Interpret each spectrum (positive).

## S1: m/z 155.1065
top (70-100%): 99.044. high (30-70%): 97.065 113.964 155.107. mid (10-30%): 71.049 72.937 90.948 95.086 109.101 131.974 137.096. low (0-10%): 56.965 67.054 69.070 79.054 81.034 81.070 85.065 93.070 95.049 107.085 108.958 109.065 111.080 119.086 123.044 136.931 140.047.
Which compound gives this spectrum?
C9H15O2+; most likely C9H14O2 as [M+H]+. No structure assigned. It comes off at 1.4 min.
Peak assignments: m/z 155.107 precursor | m/z 137.096 C9H13O+ (H2O lost) | m/z 119.086 C9H11+ (2 H2O lost) | m/z 111.080 C7H11O+ (C2H4O lost) | m/z 109.101 C8H13+ (CH2O2 lost) | m/z 109.065 C7H9O+ (C2H6O lost) | m/z 99.044 C5H7O2+ (C4H8 lost) | m/z 97.065 C6H9O+ (C3H6O lost) | m/z 95.086 C7H11+ (C2H4O2 lost) | m/z 95.049 C6H7O+ (C3H8O lost) | m/z 93.070 C7H9+ (C2H6O2 lost) | m/z 85.065 C5H9O+ (C4H6O lost) | m/z 71.049 C4H7O+ (C5H8O lost) | m/z 69.070 C5H9+ (C4H6O2 lost) | m/z 67.054 C5H7+ (C4H8O2 lost)

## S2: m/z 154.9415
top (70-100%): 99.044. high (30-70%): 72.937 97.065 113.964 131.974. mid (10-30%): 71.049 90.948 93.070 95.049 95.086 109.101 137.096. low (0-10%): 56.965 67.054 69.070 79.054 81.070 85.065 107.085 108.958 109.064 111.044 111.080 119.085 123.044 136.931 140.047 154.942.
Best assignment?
Reads as inorganic or metal-containing ion. A better scan would help confirm this. It comes off at 1.3 min.

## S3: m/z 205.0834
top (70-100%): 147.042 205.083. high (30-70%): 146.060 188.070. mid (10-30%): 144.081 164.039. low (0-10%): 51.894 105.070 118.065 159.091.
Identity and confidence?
Best ion formula, uncertain: C10H14NaO3+. A better scan would help confirm this. It comes off at 1.1 min.

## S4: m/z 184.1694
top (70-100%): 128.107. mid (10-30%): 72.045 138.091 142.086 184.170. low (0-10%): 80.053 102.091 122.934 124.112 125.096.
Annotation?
C11H22NO+; most likely C11H21NO as [M+H]+. No structure assigned. It comes off at 1.1 min.
Peak assignments: m/z 184.170 precursor | m/z 128.107 C7H14NO+ (C4H8 lost) | m/z 125.096 C8H13O+ (C3H9N lost) | m/z 124.112 C8H14N+ (C3H8O lost) | m/z 102.091 C5H12NO+ (C6H10 lost) | m/z 72.045 C3H6NO+

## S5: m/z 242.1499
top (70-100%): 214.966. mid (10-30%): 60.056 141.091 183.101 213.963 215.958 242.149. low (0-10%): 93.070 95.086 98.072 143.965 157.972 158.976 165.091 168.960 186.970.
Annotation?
Best ion formula, uncertain: C11H20N3O3+. A better scan would help confirm this. It comes off at 1.2 min.

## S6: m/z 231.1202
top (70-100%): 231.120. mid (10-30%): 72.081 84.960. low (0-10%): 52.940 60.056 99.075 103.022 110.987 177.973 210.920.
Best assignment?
Ion formula C9H20NaO5+; adduct and structure open. Another ion of the same compound would help confirm this. It comes off at 1.2 min.

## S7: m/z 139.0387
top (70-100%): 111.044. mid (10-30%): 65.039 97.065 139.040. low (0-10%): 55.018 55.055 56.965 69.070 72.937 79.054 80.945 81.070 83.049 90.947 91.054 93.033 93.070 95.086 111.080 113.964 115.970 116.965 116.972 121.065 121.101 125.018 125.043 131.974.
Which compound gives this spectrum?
C7H7O3+; most likely C7H6O3 as [M+H]+. No structure assigned. It comes off at 1.1 min.
Peak assignments: m/z 139.040 precursor | m/z 111.044 C6H7O2+ (CO lost) | m/z 93.033 C6H5O+ (CH2O2 lost) | m/z 65.039 C5H5+ (C2H2O3 lost)
Structure candidates for C7H6O3 [M+H]+, most likely first: 3,4-Dihydroxybenzaldehyde, O=Cc1ccc(O)c(O)c1: 38% | 2,5-Dihydroxybenzaldehyde, O=Cc1cc(O)ccc1O: 11% | 2,3-Dihydroxybenzaldehyde, O=Cc1cccc(O)c1O: 10% | 3,5-Dihydroxybenzaldehyde, O=Cc1cc(O)cc(O)c1: 4% | none of these: 37%

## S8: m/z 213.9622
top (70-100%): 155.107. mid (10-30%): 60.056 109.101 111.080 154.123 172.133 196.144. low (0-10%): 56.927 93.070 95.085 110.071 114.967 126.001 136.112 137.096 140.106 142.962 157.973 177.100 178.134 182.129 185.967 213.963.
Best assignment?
No annotation. It comes off at 1.1 min.

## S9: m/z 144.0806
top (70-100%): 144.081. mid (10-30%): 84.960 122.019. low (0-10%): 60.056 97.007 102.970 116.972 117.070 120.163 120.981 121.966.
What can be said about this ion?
Ion formula C10H10N+; adduct and structure open. A better scan would help confirm this. It comes off at 1.2 min.

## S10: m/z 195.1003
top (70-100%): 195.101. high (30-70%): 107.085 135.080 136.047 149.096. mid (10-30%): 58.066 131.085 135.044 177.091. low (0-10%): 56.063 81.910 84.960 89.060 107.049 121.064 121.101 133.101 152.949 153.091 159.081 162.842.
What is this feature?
Mass differences fit H2O to 177.091, C2H2O to 153.091, C2H4O2 to 135.080, CH2O2 + H2O to 131.085. By mass alone: 149.096 C10H13O+, 135.080 C9H11O+, 133.101 C10H13+, 121.101 C9H13+, 121.064 C8H9O+, 107.085 C8H11+, 107.049 C7H7O+, 89.060 C4H9O2+, 58.066 C3H8N+. It comes off at 1.2 min.

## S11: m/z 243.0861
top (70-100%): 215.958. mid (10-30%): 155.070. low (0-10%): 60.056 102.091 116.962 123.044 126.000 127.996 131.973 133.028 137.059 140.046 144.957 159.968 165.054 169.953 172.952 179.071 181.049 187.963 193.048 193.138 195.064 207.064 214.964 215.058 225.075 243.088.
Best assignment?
Ion formula C11H15O6+; adduct and structure open. Much of the strong signal is not assigned to this ion. It comes off at 1.1 min.

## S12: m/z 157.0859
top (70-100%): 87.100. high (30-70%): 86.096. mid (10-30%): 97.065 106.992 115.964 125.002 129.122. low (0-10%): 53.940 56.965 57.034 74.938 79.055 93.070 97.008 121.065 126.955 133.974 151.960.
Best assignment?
Mass differences fit C2H4O2 to 97.065. By mass alone: 97.065 C6H9O+, 93.070 C7H9+, 57.034 C3H5O+. It comes off at 1.1 min.

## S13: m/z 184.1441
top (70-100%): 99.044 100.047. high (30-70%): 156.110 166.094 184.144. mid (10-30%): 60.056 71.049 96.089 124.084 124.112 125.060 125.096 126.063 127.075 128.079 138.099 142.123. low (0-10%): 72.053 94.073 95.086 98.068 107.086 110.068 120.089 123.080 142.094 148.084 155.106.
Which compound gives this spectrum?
Best ion formula, uncertain: C9H18N3O+. Another ion of the same compound would help confirm this. It comes off at 1.4 min.

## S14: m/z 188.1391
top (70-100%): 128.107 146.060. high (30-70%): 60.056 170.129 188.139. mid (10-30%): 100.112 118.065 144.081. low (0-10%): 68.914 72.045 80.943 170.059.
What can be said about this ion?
C8H18N3O2+; most likely C8H17N3O2 as [M+H]+. No structure assigned. It comes off at 1.3 min.
Peak assignments: m/z 188.139 precursor | m/z 170.129 C8H16N3O+ (H2O lost) | m/z 128.107 C7H14NO+ (CH4N2O lost) | m/z 100.112 C6H14N+ (C2H4N2O2 lost) | m/z 72.045 C3H6NO+
Structure candidates for C8H17N3O2 [M+H]+, most likely first: 2-(diaminomethylideneamino)heptanoic acid, CCCCCC(N=C(N)N)C(=O)O: 19% | 5-(diaminomethylideneamino)-2-ethylpentanoic acid, CCC(CCCN=C(N)N)C(=O)O: 3% | none of these: 78%

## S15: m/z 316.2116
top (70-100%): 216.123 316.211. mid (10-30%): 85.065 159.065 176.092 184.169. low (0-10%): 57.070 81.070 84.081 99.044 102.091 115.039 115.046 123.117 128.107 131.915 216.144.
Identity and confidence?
[M+H]+ of C16H29NO5; best candidate, uncertain: COC(=O)CCC(=O)OCCN1C(C)(C)CC(O)CC1(C)C. It comes off at 1.2 min.
Peak assignments: m/z 316.211 precursor | m/z 216.123 C10H18NO4+ | m/z 184.169 C11H22NO+ | m/z 176.092 C7H14NO4+ | m/z 159.065 C7H11O4+ | m/z 123.117 C9H15+ | m/z 115.039 C5H7O3+ | m/z 102.091 C5H12NO+ | m/z 99.044 C5H7O2+ | m/z 85.065 C5H9O+ | m/z 84.081 C5H10N+
Structure candidates for C16H29NO5 [M+H]+, most likely first: COC(=O)CCC(=O)OCCN1C(C)(C)CC(O)CC1(C)C: 65% | C=C(CC(=O)OC)OOCCN1C(C)(C)CC(O)CC1(C)C: 6% | COC(=O)CCC(=O)OCCN1C(C)(C)CCC(O)C1(C)C: 3% | none of these: 26%

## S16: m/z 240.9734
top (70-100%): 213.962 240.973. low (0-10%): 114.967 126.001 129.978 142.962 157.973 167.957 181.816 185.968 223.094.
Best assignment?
Reads as inorganic or metal-containing ion. It comes off at 1.4 min.

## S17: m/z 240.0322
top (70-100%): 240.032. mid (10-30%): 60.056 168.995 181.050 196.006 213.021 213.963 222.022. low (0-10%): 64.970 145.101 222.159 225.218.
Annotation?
Mass differences fit H2O to 222.022, HCN to 213.021. It comes off at 1.4 min.

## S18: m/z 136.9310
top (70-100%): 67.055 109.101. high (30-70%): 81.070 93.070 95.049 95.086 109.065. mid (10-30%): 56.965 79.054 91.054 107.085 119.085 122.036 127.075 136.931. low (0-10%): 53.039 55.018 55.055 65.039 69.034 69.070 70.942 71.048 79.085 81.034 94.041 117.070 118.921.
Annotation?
Mass differences fit HPO3 to 56.965. It comes off at 1.4 min.

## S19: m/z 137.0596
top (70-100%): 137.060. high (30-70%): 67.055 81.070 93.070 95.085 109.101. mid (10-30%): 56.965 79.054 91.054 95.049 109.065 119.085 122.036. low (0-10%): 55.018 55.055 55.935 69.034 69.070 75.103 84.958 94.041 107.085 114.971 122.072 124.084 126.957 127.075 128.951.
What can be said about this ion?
C8H9O2+; most likely C8H8O2 as [M+H]+. No structure assigned. It comes off at 1.4 min.
Peak assignments: m/z 137.060 precursor | m/z 122.036 C7H6O2+• | m/z 109.065 C7H9O+ (CO lost) | m/z 95.049 C6H7O+ (C2H2O lost) | m/z 93.070 C7H9+ (CO2 lost) | m/z 91.054 C7H7+ (CH2O2 lost) | m/z 81.070 C6H9+ (C2O2 lost) | m/z 79.054 C6H7+ (C2H2O2 lost) | m/z 69.034 C4H5O+ (C4H4O lost) | m/z 67.055 C5H7+ (C3H2O2 lost) | m/z 55.055 C4H7+ (C4H2O2 lost)
Structure candidates for C8H8O2 [M+H]+, most likely first: Phenylacetic acid, O=C(O)Cc1ccccc1: 7% | 4-Hydroxyphenylacetaldehyde, O=CCc1ccc(O)cc1: 4% | none of these: 89%

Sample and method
Source given for the study: environmental samples
Acquired on: Q Exactive
Preparation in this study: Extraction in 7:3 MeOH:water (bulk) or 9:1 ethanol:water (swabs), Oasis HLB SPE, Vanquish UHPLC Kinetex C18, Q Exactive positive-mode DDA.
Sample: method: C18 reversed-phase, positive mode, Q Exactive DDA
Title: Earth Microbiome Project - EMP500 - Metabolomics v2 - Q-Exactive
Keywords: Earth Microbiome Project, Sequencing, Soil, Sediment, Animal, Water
